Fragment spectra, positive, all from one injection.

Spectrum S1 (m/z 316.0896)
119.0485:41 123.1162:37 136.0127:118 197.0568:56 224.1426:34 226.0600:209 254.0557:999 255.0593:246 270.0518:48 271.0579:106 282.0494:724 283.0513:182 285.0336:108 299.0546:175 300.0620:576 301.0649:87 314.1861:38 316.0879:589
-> Ion formula C17H15O6+; adduct and structure open. What was isolated is the M+1 isotope of that ion. Retention 284 s.

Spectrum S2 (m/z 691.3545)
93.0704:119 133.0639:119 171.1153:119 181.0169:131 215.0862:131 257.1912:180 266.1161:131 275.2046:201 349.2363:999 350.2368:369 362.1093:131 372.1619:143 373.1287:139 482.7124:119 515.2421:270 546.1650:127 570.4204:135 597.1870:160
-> Ion formula probably C33H55O15+. Retention 298 s.
Possible structures for C33H54O15 [M+H]+ (probability): CCC=CCC1C(=O)C=CC1CCCCCCCC(=O)OC(CO)COC1OC(COC2OC(CO)C(O)C(O)C2O)C(O)C(O)C1O 0.14 | not listed 0.86
Peak formulas, by exact mass: 93.0704 = C7H9+ | 133.0639 = C9H9O+ | 171.1153 = C13H15+ | 215.0862 = C17H11+ | 257.1912 = C18H25O+ | 349.2363 = C21H33O4+ | 373.1287 = C20H21O7+

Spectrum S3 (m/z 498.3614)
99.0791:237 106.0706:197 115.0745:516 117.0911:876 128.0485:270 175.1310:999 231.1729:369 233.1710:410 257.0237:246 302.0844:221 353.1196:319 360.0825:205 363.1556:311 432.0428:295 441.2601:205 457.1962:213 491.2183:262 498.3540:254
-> Candidate ion formulas, none certain: C28H52NO4S+ (score 0.16, explains 47%). Retention 300 s.

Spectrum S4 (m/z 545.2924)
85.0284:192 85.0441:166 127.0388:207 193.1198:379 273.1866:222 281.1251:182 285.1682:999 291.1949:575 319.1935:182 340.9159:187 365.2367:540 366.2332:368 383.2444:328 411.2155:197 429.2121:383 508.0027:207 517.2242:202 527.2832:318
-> Precursor loses H2O to 527.2832. Fragments with one fitting formula: 85.0284 C4H5O2+. Retention 301 s.

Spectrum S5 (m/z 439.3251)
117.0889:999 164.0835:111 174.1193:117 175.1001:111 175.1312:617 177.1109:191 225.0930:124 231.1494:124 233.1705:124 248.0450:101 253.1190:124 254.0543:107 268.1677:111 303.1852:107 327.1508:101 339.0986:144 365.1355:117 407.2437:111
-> No annotation. Retention 310 s.

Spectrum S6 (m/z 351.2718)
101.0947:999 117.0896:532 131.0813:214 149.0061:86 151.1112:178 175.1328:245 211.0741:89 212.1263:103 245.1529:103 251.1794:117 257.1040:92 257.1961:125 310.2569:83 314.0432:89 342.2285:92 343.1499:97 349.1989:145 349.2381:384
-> Ion formula probably C18H39O6+. This scan alone may not settle the call. Retention 311 s.
Possible structures for C18H38O6 [M+H]+ (probability): CCCOC(C)COC(C)COC(C)COC(C)COC(C)CO 0.15 | CC(C)OC(C)COC(C)COC(C)COC(C)COC(C)CO 0.11 | CCCOCC(C)OCC(C)OCC(C)OCC(C)OCC(C)O 0.08 | not listed 0.66
Peak formulas, by exact mass: 101.0947 = C6H13O+ | 117.0896 = C6H13O2+ | 151.1112 = C10H15O+ | 175.1328 = C9H19O3+

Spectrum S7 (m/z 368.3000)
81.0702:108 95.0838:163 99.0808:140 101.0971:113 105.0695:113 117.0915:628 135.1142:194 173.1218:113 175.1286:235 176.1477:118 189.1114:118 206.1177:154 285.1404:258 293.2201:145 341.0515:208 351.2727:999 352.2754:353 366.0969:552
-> Ion formula probably C18H42NO6+. This ion alone may not settle the call. Much of the strong signal is not assigned to this ion. Retention 316 s.

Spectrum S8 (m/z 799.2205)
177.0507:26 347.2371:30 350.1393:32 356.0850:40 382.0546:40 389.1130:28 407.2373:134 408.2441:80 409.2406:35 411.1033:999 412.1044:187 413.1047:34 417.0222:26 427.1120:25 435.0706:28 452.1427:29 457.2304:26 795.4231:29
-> Ion formula C40H40NaO16+; adduct and structure open. This scan alone may not settle the call. Retention 320 s.

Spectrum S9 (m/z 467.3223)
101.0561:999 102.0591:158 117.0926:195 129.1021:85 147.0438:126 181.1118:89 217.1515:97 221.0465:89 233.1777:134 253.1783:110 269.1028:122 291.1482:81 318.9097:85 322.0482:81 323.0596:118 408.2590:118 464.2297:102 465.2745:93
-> Ion formula probably C23H47O9+. Much of the strong signal is not assigned to this ion. Retention 329 s.

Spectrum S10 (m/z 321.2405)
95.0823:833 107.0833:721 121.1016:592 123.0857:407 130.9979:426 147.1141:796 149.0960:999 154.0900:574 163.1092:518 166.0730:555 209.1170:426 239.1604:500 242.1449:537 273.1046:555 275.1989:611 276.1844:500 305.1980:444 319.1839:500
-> Ion formula probably C20H33O3+. This scan alone may not settle the call. Much of the strong signal is not assigned to this ion. Retention 338 s.

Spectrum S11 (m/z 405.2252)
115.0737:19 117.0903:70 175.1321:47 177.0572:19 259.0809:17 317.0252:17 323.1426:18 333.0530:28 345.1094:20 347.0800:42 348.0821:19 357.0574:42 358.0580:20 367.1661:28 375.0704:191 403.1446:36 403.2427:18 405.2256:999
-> Unassigned. Retention 357 s.

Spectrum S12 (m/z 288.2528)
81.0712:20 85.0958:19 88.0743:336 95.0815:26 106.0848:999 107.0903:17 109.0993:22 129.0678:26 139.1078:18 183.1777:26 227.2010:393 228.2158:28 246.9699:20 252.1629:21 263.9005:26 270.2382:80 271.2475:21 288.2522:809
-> [M+H]+ of C16H33NO3; a weak lead is Lauryl diethanolamide, CCCCCCCCCCCC(=O)N(CCO)CCO or something close to it. This scan alone may not settle the call. Retention 368 s.
Possible structures for C16H33NO3 [M+H]+ (probability): Lauryl diethanolamide, CCCCCCCCCCCC(=O)N(CCO)CCO 0.27 | not listed 0.73
Peak formulas, by exact mass: 88.0743 = C4H10NO+ | 106.0848 = C4H12NO2+ | 227.2010 = C14H27O2+ (C2H7NO lost) | 288.2522 = C16H34NO3+ precursor

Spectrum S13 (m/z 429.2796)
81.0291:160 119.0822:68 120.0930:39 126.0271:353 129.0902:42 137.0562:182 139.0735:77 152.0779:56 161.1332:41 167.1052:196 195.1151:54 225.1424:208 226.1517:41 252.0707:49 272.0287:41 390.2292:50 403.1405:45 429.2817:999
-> Fragments with one fitting formula: 161.1332 C12H17+. Retention 371 s.

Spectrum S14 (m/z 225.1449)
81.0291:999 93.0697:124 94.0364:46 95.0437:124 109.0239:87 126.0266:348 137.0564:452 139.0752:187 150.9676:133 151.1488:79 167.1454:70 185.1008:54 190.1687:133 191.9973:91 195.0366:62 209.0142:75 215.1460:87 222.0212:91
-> Unknown. Retention 372 s.

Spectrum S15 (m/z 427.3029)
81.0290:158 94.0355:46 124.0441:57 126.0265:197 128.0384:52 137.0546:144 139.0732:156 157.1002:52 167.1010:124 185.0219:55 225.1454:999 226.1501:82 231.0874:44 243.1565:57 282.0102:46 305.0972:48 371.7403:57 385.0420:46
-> Ion formula probably C22H44NaO6+. Retention 372 s.
Peak formulas, by exact mass: 139.0732 = C6H12NaO2+ | 157.1002 = C12H13+ | 225.1454 = C11H22NaO3+

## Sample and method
Organism or sample type: Citrus sinensis
Mass spectrometer: maXis 4G
Study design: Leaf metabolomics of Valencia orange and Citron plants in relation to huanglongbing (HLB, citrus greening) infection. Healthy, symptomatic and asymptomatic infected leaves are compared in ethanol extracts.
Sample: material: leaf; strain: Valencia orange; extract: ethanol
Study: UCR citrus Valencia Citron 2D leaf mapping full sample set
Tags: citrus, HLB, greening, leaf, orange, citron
